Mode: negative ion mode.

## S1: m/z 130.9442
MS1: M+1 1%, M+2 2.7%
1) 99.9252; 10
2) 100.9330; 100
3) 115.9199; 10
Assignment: Likely inorganic or metal-containing ion. (p = 0.80). RT 579 s. Energy setting: 35.

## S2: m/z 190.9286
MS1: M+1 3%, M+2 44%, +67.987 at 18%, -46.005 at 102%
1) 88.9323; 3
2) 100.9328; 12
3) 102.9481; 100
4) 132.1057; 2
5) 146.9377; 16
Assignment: Likely inorganic or metal-containing ion. (p = 0.80). RT 580 s. Energy setting: 35.

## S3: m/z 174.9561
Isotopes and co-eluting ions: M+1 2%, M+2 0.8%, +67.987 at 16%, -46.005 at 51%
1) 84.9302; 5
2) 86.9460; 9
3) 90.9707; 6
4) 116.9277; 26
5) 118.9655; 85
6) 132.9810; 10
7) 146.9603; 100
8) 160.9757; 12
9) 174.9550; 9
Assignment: Probably not a sample metabolite as such: calcium adduct ion, CaC3H3O6-. (p = 0.89). RT 580 s. Energy setting: 35.

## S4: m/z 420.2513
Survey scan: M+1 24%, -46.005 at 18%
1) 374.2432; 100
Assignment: The ion is C22H34N3O5-. Class: Benzene and substituted derivatives. This scan alone may not settle the call. (p = 0.96). RT 580 s. Energy setting: 35.
Peak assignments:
  374.2432 = C21H32N3O3- (loss of CH2O2)

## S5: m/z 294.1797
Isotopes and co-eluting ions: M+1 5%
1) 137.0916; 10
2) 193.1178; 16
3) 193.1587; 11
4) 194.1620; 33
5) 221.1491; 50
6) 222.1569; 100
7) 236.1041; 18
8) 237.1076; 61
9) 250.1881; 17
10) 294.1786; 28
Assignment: The ion is C17H25O4-. What was isolated is the M+1 isotope of that ion. RT 581 s. Energy setting: 35.

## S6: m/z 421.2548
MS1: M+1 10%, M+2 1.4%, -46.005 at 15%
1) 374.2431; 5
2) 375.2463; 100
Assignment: The ion is C22H34N3O5-. What was isolated is the M+1 isotope of that ion. RT 581 s. Energy setting: 35.

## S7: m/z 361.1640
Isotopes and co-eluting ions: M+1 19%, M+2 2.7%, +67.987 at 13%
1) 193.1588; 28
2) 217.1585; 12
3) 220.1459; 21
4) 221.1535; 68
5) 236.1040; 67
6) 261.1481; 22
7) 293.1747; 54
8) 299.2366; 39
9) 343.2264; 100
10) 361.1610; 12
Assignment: The ion is C18H26NaO6-. This ion alone may not settle the call. (p = 0.98). RT 581 s. Energy setting: 35.
Peak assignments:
  361.1610 = precursor
  293.1747 = C17H25O4- (loss of CHNaO2)
  261.1481 = C16H21O3- (loss of C2H5NaO3)
  236.1040 = C13H16O4-•
  221.1535 = C14H21O2- (loss of C4H5NaO4)
  220.1459 = C14H20O2-•
  217.1585 = C15H21O- (loss of C3H5NaO5)
  193.1588 = C13H21O- (loss of C5H5NaO5)

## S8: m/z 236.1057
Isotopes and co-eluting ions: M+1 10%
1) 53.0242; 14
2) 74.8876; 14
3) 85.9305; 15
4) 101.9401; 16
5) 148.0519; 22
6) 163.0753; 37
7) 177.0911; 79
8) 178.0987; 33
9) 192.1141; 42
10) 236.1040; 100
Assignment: Neutral losses: CO2 to 192.1141. Ranked ion formulas (unconfirmed): C9H19NO4P- (score 0.15, explains 63%). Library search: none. RT 582 s. Energy setting: 35.

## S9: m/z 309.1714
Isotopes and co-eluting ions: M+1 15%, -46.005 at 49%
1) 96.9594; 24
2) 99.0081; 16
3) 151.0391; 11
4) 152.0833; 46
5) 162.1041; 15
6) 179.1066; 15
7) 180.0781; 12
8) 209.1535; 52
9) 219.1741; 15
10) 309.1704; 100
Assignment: Best ion formula, uncertain: C17H25O5-. (p = 0.83). RT 583 s. Energy setting: 35.
Peak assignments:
  309.1704 = precursor
  219.1741 = C15H23O- (loss of C2H2O4)
  209.1535 = C13H21O2- (loss of C4H4O3)
  180.0781 = C10H12O3-•
  179.1066 = C11H15O2- (loss of C6H10O3)
  162.1041 = C11H14O-•
  152.0833 = C9H12O2-•
  151.0391 = C8H7O3- (loss of C9H18O2)
  99.0081 = C4H3O3-

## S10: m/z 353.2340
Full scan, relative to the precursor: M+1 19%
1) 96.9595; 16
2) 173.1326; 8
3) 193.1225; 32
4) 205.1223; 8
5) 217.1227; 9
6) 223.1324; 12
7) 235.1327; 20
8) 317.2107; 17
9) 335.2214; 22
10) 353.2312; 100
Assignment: Likely the lipid FA 20:3;O3 (C20H34O5, [M-H]-). (p = 0.73). RT 583 s. Energy setting: 35.
Peak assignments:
  353.2312 = precursor
  335.2214 = C20H31O4- (loss of H2O)
  317.2107 = C20H29O3- (loss of 2 H2O)
  235.1327 = C14H19O3- (loss of C6H14O2)
  223.1324 = C13H19O3- (loss of C7H14O2)
  205.1223 = C13H17O2- (loss of C7H16O3)
  193.1225 = C12H17O2- (loss of C8H16O3)
  173.1326 = C13H17- (loss of C7H16O5)

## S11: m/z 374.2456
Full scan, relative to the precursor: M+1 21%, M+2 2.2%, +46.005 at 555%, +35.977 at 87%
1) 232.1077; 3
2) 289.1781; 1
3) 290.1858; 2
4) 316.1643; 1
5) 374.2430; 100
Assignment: [M-H]- of C21H33N3O3; best candidate, uncertain: CC(C)(C)C(=O)Nc1cc(NC(=O)C(C)(C)C)cc(NC(=O)C(C)(C)C)c1. Class: Benzene and substituted derivatives. (p = 0.65). RT 583 s. Energy setting: 35.
Possible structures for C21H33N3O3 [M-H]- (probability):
  CC(C)(C)C(=O)Nc1cc(NC(=O)C(C)(C)C)cc(NC(=O)C(C)(C)C)c1: 0.65
  CC(C)(C)C(=O)Nc1ccc(NC(=O)C(C)(C)C)c(NC(=O)C(C)(C)C)c1: 0.03
  none of these: 0.32
Peak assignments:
  374.2430 = precursor
  316.1643 = C17H22N3O3- (loss of C4H10)
  290.1858 = C16H24N3O2- (loss of C5H8O)
  232.1077 = C12H14N3O2- (loss of C9H18O)

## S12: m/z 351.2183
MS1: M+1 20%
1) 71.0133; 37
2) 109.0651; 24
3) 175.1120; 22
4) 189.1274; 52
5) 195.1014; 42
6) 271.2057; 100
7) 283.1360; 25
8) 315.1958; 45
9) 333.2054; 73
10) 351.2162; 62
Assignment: [M-H]- of C20H32O5; a weak lead is Prostaglandin E2, CCCCCC(O)C=CC1C(O)CC(=O)C1CC=CCCCC(=O)O or something close to it. Class: Fatty Acyls. (p = 0.58). RT 583 s. Energy setting: 35.
Possible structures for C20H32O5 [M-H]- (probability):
  Prostaglandin E2, CCCCCC(O)C=CC1C(O)CC(=O)C1CC=CCCCC(=O)O: 0.27
  CCCCCC(O)C=CC1C(O)CC2OC(=CCCC(=O)O)CCC21: 0.08
  CCCCCC(O)C=CC1C2=CC(CCCCC(=O)O)OC2CC1O: 0.08
  none of these: 0.57
Peak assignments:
  351.2162 = precursor
  333.2054 = C20H29O4- (loss of H2O)
  315.1958 = C20H27O3- (loss of 2 H2O)
  271.2057 = C19H27O- (loss of CH4O4)
  195.1014 = C11H15O3- (loss of C9H16O2)
  189.1274 = C13H17O- (loss of C7H14O4)
  175.1120 = C12H15O- (loss of C8H16O4)
  109.0651 = C7H9O-
  71.0133 = C3H3O2-

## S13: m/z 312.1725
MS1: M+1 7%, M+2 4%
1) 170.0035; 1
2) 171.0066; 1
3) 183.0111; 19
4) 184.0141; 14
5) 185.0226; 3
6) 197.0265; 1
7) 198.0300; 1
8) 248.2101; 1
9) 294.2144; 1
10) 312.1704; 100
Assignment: Ion C17H27O3S-, likely [M-H]- of C17H28O3S; structure open. Class: Benzene and substituted derivatives. What was isolated is the M+1 isotope of that ion. (p = 0.93). RT 583 s. Energy setting: 35.

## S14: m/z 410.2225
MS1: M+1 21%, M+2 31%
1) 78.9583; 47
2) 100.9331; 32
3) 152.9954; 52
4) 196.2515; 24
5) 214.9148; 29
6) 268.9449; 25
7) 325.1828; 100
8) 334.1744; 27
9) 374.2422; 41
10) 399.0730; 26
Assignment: Best ion formula, uncertain: C21H33ClN3O3-. This ion alone may not settle the call. RT 583 s. Energy setting: 35.

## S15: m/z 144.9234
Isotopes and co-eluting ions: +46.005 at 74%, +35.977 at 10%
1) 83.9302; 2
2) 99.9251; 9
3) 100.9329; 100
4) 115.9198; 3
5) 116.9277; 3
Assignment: Likely inorganic or metal-containing ion. (p = 0.80). RT 583 s. Energy setting: 35.

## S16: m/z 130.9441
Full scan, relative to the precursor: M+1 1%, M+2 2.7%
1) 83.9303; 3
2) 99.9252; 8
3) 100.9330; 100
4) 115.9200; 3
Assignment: Likely inorganic or metal-containing ion. (p = 0.80). RT 584 s. Energy setting: 35.

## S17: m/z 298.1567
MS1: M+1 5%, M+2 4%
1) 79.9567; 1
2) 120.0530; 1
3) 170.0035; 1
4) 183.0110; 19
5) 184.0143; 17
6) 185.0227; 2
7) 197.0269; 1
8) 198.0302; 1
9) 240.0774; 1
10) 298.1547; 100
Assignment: Ion C16H25O3S-, likely [M-H]- of C16H26O3S; structure open. Class: Benzene and substituted derivatives. What was isolated is the M+1 isotope of that ion. (p = 0.93). RT 584 s. Energy setting: 35.

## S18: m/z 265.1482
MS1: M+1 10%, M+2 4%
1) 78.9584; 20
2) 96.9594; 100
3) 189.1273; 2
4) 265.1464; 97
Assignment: [M-H]- of C12H26O4S; probably Dodecyl sulfate, CCCCCCCCCCCCOS(=O)(=O)O or a near isomer. Class: Organic sulfuric acids and derivatives. (p = 0.90). RT 584 s. Energy setting: 35.
Possible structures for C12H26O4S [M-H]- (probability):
  Dodecyl sulfate, CCCCCCCCCCCCOS(=O)(=O)O: 0.90
  none of these: 0.10
Peak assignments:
  265.1464 = precursor
  96.9594 = HO4S- (loss of C12H24)

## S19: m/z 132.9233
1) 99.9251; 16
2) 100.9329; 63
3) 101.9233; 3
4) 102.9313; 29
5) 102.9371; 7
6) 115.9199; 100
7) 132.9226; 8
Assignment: Likely inorganic or metal-containing ion. (p = 0.80). RT 585 s. Energy setting: 35.

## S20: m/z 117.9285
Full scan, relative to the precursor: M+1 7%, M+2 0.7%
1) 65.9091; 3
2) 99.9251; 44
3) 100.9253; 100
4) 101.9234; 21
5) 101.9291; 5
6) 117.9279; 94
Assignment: Likely inorganic or metal-containing ion. This scan alone may not settle the call. (p = 0.78). RT 585 s. Energy setting: 35.

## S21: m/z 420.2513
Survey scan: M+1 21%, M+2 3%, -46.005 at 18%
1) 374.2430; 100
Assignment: The ion is C22H34N3O5-. Class: Benzene and substituted derivatives. This scan alone may not settle the call. (p = 0.96). RT 586 s. Energy setting: 35.
Peak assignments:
  374.2430 = C21H32N3O3- (loss of CH2O2)

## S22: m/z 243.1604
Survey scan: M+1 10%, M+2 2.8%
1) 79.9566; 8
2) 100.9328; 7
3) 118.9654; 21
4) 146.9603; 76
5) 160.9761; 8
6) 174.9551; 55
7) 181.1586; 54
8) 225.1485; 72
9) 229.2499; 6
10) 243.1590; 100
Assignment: [M-H]- of C13H24O4; probably Brassylic acid, O=C(O)CCCCCCCCCCCC(=O)O or a near isomer. RT 586 s. Energy setting: 35.

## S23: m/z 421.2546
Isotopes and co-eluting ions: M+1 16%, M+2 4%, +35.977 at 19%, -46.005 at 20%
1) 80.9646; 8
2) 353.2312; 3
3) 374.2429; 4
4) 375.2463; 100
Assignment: The ion is C22H34N3O5-. What was isolated is the M+1 isotope of that ion. RT 587 s. Energy setting: 35.

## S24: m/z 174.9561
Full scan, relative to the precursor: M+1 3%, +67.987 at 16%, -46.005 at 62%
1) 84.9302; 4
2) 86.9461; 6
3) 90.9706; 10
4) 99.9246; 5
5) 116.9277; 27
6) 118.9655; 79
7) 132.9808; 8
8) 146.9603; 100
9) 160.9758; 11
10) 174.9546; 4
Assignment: Probably not a sample metabolite as such: calcium adduct ion, CaC3H3O6-. (p = 0.89). RT 587 s. Energy setting: 35.

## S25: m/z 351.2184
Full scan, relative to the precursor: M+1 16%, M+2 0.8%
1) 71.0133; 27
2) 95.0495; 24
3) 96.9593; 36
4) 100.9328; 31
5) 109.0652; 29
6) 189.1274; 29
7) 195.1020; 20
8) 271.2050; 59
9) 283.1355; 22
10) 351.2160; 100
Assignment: Best ion formula, uncertain: C20H31O5-. (p = 0.84). RT 589 s. Energy setting: 35.
Peak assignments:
  351.2160 = precursor
  271.2050 = C19H27O- (loss of CH4O4)
  195.1020 = C11H15O3- (loss of C9H16O2)
  189.1274 = C13H17O- (loss of C7H14O4)
  109.0652 = C7H9O-
  95.0495 = C6H7O-
  71.0133 = C3H3O2-

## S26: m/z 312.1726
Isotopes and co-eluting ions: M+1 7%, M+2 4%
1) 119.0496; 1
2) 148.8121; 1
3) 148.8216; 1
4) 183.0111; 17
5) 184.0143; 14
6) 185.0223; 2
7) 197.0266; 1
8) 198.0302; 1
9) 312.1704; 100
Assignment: Ion C17H27O3S-, likely [M-H]- of C17H28O3S; structure open. Class: Benzene and substituted derivatives. What was isolated is the M+1 isotope of that ion. (p = 0.93). RT 589 s. Energy setting: 35.

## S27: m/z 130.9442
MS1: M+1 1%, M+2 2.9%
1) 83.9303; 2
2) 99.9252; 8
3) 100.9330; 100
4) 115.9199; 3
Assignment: Likely inorganic or metal-containing ion. (p = 0.80). RT 589 s. Energy setting: 35.

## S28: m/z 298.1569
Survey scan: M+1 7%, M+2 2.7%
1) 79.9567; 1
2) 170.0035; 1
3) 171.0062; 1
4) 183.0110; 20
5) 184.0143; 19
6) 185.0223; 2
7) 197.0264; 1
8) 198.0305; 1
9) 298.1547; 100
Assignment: Ion C16H25O3S-, likely [M-H]- of C16H26O3S; structure open. Class: Benzene and substituted derivatives. What was isolated is the M+1 isotope of that ion. (p = 0.93). RT 590 s. Energy setting: 35.

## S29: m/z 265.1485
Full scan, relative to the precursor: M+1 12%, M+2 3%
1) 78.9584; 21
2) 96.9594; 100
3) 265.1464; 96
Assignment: [M-H]- of C12H26O4S; probably Dodecyl sulfate, CCCCCCCCCCCCOS(=O)(=O)O or a near isomer. Class: Organic sulfuric acids and derivatives. (p = 0.90). RT 590 s. Energy setting: 35.
Possible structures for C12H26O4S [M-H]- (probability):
  Dodecyl sulfate, CCCCCCCCCCCCOS(=O)(=O)O: 0.90
  none of these: 0.10
Peak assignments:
  265.1464 = precursor
  96.9594 = HO4S- (loss of C12H24)

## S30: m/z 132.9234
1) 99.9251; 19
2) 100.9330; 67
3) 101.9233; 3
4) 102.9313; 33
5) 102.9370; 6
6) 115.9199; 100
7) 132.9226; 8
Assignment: Likely inorganic or metal-containing ion. (p = 0.80). RT 590 s. Energy setting: 35.

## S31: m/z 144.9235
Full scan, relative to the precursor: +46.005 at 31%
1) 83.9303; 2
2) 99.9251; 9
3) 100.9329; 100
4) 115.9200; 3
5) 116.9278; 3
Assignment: Likely inorganic or metal-containing ion. (p = 0.80). RT 590 s. Energy setting: 35.

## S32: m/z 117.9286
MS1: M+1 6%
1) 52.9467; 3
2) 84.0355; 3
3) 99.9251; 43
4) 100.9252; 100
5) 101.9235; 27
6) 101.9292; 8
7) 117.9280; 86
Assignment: Likely inorganic or metal-containing ion. This scan alone may not settle the call. (p = 0.78). RT 590 s. Energy setting: 35.

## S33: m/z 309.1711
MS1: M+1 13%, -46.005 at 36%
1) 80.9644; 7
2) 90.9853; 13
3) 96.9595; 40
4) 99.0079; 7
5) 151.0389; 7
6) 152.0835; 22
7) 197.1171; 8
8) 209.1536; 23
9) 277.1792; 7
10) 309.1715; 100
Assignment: No confident formula. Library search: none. RT 590 s. Energy setting: 35.

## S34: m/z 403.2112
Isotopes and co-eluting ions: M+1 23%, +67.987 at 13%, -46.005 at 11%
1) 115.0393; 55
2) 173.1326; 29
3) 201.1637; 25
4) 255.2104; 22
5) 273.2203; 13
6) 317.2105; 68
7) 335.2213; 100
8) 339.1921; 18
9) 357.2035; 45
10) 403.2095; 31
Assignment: Best ion formula, uncertain: C21H32NaO6-. This ion alone may not settle the call. (p = 0.85). RT 591 s. Energy setting: 35.
Peak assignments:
  403.2095 = precursor
  357.2035 = C20H30NaO4- (loss of CH2O2)
  339.1921 = C20H28NaO3- (loss of CH2O2 + H2O)
  335.2213 = C20H31O4- (loss of CHNaO2)
  317.2105 = C20H29O3- (loss of CH3NaO3)
  273.2203 = C19H29O- (loss of C2H3NaO5)
  255.2104 = C19H27- (loss of C2H5NaO6)
  201.1637 = C15H21-
  173.1326 = C13H17-
  115.0393 = C5H7O3-

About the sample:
Sample origin: Homo sapiens
MS platform: Thermo Fusion Tribrid Orbitrap
Preparation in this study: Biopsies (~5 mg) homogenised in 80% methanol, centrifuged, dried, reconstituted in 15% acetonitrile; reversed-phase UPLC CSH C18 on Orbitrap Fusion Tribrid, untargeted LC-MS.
Treatment: before FMT-AID
Material: colon biopsy
Clinical group: ulcerative colitis
Sample: factor: Pre-FMT; chromatography: Reversed phase; ACQUITY UPLC CSH C18 (100 x 1 mm, 1.7 um)
Data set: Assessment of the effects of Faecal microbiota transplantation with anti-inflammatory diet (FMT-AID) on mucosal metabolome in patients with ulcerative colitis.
